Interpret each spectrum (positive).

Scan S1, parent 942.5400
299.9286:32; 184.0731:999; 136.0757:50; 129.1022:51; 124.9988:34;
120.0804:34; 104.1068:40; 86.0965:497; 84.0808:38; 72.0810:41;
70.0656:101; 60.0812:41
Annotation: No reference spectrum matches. Formula: undetermined. By mass alone: 136.0757 C8H10NO+, 129.1022 C6H13N2O+, 86.0965 C5H12N+, 70.0656 C4H8N+. RT 359 s.

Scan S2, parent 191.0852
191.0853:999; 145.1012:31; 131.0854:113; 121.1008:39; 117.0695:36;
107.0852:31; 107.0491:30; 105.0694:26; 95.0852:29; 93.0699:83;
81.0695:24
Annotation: Ion formula probably C15H11+. RT 376 s.

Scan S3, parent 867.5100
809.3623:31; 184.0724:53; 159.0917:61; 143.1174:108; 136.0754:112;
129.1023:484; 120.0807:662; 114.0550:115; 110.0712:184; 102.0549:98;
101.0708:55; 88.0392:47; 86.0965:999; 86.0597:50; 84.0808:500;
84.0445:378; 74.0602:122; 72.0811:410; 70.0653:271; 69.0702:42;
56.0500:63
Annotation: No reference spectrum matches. Formula: undetermined. By mass alone: 159.0917 C10H11N2+, 143.1174 C7H15N2O+, 136.0754 C8H10NO+, 129.1023 C6H13N2O+, 120.0807 C8H10N+, 114.0550 C5H8NO2+, 110.0712 C5H8N3+, 102.0549 C4H8NO2+, 101.0708 C4H9N2O+, 86.0965 C5H12N+, 84.0808 C5H10N+, 84.0445 C4H6NO+, 74.0602 C3H8NO+, 72.0811 C4H10N+, 70.0653 C4H8N+, 56.0500 C3H6N+. RT 300 s.

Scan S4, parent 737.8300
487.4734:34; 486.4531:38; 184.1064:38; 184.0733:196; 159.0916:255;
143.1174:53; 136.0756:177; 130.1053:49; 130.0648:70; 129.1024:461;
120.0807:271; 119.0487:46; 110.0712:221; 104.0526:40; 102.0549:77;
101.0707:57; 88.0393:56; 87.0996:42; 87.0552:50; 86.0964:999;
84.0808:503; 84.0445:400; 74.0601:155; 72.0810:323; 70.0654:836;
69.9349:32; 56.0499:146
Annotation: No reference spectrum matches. Formula: undetermined. By mass alone: 159.0916 C10H11N2+, 136.0756 C8H10NO+, 130.0648 C9H8N+, 129.1024 C6H13N2O+, 120.0807 C8H10N+, 110.0712 C5H8N3+, 102.0549 C4H8NO2+, 101.0707 C4H9N2O+, 88.0393 C3H6NO2+, 86.0964 C5H12N+, 84.0808 C5H10N+, 84.0445 C4H6NO+, 74.0601 C3H8NO+, 72.0810 C4H10N+, 70.0654 C4H8N+, 56.0499 C3H6N+. RT 317 s.

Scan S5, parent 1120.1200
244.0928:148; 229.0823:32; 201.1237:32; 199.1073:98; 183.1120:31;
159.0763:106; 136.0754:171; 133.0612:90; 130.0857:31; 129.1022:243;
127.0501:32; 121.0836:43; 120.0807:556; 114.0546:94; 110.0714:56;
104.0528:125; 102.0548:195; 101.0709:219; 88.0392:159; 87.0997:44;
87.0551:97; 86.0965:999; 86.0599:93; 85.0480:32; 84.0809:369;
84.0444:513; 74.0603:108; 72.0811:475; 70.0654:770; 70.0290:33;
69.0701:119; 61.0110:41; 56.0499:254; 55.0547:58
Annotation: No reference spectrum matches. Formula: undetermined. By mass alone: 159.0763 C6H11N2O3+, 136.0754 C8H10NO+, 129.1022 C6H13N2O+, 120.0807 C8H10N+, 114.0546 C5H8NO2+, 110.0714 C5H8N3+, 102.0548 C4H8NO2+, 101.0709 C4H9N2O+, 88.0392 C3H6NO2+, 87.0551 C3H7N2O+, 86.0965 C5H12N+, 86.0599 C4H8NO+, 84.0809 C5H10N+, 84.0444 C4H6NO+, 74.0603 C3H8NO+, 72.0811 C4H10N+, 70.0654 C4H8N+, 69.0701 C5H9+, 56.0499 C3H6N+, 55.0547 C4H7+. RT 294 s.

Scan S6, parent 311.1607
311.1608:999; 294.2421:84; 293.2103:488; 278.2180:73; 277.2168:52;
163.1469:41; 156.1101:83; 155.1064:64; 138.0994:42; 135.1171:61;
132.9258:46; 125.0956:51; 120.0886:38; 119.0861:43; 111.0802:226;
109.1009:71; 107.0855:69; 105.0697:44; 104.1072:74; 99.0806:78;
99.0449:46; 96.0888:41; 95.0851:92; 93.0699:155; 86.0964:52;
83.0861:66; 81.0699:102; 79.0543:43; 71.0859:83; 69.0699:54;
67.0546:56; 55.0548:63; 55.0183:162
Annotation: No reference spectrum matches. Formula: undetermined. By mass alone: 155.1064 C9H15O2+, 135.1171 C10H15+, 119.0861 C9H11+, 111.0802 C7H11O+, 109.1009 C8H13+, 107.0855 C8H11+, 105.0697 C8H9+, 104.1072 C5H14NO+, 99.0806 C6H11O+, 95.0851 C7H11+, 93.0699 C7H9+, 86.0964 C5H12N+, 83.0861 C6H11+, 81.0699 C6H9+, 79.0543 C6H7+, 71.0859 C5H11+, 69.0699 C5H9+, 67.0546 C5H7+, 55.0548 C4H7+, 55.0183 C3H3O+. RT 342 s.

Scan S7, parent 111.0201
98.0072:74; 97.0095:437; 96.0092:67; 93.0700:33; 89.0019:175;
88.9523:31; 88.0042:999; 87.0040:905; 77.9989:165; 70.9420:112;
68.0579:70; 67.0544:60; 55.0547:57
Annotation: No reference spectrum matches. Formula: undetermined. RT 398 s.

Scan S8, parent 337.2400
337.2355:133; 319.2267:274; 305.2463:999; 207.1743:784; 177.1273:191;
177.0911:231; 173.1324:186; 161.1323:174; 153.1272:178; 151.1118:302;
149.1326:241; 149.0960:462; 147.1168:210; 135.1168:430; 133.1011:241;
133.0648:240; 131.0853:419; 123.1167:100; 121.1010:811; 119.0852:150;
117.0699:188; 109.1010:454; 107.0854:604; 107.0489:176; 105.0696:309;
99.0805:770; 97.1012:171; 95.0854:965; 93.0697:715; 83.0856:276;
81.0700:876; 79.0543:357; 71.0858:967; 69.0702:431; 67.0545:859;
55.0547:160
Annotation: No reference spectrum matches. Formula: undetermined. By mass alone: 173.1324 C13H17+, 161.1323 C12H17+, 149.1326 C11H17+, 147.1168 C11H15+, 135.1168 C10H15+, 133.1011 C10H13+, 131.0853 C10H11+, 123.1167 C9H15+, 121.1010 C9H13+, 119.0852 C9H11+, 117.0699 C9H9+, 109.1010 C8H13+, 107.0854 C8H11+, 107.0489 C7H7O+, 105.0696 C8H9+, 99.0805 C6H11O+, 97.1012 C7H13+, 95.0854 C7H11+, 93.0697 C7H9+, 83.0856 C6H11+, 81.0700 C6H9+, 79.0543 C6H7+, 71.0858 C5H11+, 69.0702 C5H9+, 67.0545 C5H7+, 55.0547 C4H7+. RT 413 s.

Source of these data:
Organism or sample type: Mus musculus
MS platform: Q Exactive
Preparation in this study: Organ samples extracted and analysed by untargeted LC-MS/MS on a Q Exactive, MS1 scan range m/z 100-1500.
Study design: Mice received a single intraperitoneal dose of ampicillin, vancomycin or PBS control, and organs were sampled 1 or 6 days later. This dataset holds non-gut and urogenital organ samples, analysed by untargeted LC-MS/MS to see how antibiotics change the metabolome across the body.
Material: heart
Sex: female
Project: ABX 3D Mouse Plates 22-28
MassIVE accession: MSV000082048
